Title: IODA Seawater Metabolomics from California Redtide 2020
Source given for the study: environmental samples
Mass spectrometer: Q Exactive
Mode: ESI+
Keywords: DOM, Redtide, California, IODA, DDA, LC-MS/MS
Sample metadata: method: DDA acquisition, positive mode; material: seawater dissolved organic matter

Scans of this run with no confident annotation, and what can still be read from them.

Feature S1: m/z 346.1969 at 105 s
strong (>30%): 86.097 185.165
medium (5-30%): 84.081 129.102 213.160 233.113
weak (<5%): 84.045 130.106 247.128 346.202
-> Ion C15H28N3O6+, likely [M+H]+ of C15H27N3O6; structure open. Likely class: Polypeptides.
Chance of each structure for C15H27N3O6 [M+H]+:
Leu-Val-Asp, CC(C)CC(N)C(=O)NC(C(=O)NC(CC(=O)O)C(=O)O)C(C)C (30%)
Ile-Val-Asp, CCC(C)C(N)C(=O)NC(C(=O)NC(CC(=O)O)C(=O)O)C(C)C (10%)
something else (60%)
Peak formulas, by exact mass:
84.081 C5H10N+
86.097 C5H12N+
129.102 C6H13N2O+
185.165 C10H21N2O+ loss of C5H7NO5
213.160 C11H21N2O2+ loss of C4H7NO4
233.113 C9H17N2O5+ loss of C6H11NO
346.202 C15H28N3O6+ precursor

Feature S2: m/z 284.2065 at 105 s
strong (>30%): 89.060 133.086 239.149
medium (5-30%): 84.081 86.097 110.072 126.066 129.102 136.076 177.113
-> Ion C12H30NO6+, likely [M+NH4]+ of C12H26O6; structure open. Likely class: Organooxygen compounds.
Peak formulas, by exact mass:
89.060 C4H9O2+ loss of C8H21NO4
239.149 C10H23O6+ loss of C2H7N

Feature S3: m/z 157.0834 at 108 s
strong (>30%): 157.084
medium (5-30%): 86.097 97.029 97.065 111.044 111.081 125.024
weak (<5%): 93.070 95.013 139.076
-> Fragments with one fitting formula: 111.044 C6H7O2+, 97.029 C5H5O2+.

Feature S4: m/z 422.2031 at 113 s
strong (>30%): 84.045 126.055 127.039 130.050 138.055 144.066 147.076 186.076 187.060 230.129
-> [M+H]+ of C19H27N5O6; a weak lead is Gln-Phe-Gln, NC(=O)CCC(N)C(=O)NC(Cc1ccccc1)C(=O)NC(CCC(N)=O)C(=O)O or something close to it.
Chance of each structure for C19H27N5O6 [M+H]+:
Gln-Phe-Gln, NC(=O)CCC(N)C(=O)NC(Cc1ccccc1)C(=O)NC(CCC(N)=O)C(=O)O (37%)
something else (63%)
Peak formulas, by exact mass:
84.045 C4H6NO+
126.055 C6H8NO2+
127.039 C6H7O3+
130.050 C5H8NO3+
138.055 C7H8NO2+
144.066 C6H10NO3+
147.076 C5H11N2O3+
186.076 C8H12NO4+
187.060 C8H11O5+
230.129 C13H16N3O+ loss of C6H12N2O5

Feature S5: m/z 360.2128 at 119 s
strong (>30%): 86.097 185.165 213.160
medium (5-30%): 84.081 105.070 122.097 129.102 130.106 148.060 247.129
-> [M+H]+ of C16H29N3O6; a weak lead is Ile-Val-Glu, CCC(C)C(N)C(=O)NC(C(=O)NC(CCC(=O)O)C(=O)O)C(C)C or something close to it. Likely class: Polypeptides.
Chance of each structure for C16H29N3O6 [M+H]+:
Leu-Val-Glu, CC(C)CC(N)C(=O)NC(C(=O)NC(CCC(=O)O)C(=O)O)C(C)C (18%)
Ile-Val-Glu, CCC(C)C(N)C(=O)NC(C(=O)NC(CCC(=O)O)C(=O)O)C(C)C (9%)
Val-Leu-Glu, CC(C)CC(NC(=O)C(N)C(C)C)C(=O)NC(CCC(=O)O)C(=O)O (4%)
something else (69%)
Peak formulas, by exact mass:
84.081 C5H10N+
86.097 C5H12N+
105.070 C8H9+
122.097 C8H12N+
129.102 C6H13N2O+
148.060 C5H10NO4+
185.165 C10H21N2O+ loss of C6H9NO5
213.160 C11H21N2O2+ loss of C5H9NO4
247.129 C10H19N2O5+ loss of C6H11NO

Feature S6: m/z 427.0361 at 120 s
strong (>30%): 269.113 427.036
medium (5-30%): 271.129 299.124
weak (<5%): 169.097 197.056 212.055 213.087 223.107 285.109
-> Fragments with one fitting formula: 169.097 C8H13N2O2+.

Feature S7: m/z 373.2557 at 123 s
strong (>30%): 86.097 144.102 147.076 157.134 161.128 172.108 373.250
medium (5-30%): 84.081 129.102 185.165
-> Tentative formulas, best first: C16H33N6O4+ 0.82. Top candidate: [M+H]+ of C16H32N6O4. If C16H33N6O4+: assigned ions: 185.165 C10H21N2O+, 172.108 C7H14N3O2+, 161.128 C7H17N2O2+, 157.134 C8H17N2O+, 147.076 C5H11N2O3+, 144.102 C7H14NO2+, 129.102 C6H13N2O+, 86.097 C5H12N+, 84.081 C5H10N+.

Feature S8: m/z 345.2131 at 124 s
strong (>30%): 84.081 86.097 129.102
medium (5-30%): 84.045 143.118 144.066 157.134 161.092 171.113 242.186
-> Ion C15H29N4O5+, likely [M+H]+ of C15H28N4O5; structure open.
Peak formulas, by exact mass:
84.045 C4H6NO+
84.081 C5H10N+
86.097 C5H12N+
129.102 C6H13N2O+
143.118 C7H15N2O+
144.066 C6H10NO3+
157.134 C8H17N2O+ loss of C7H12N2O4
161.092 C6H13N2O3+ loss of C9H16N2O2
171.113 C8H15N2O2+ loss of C7H14N2O3
242.186 C12H24N3O2+ loss of C3H5NO3
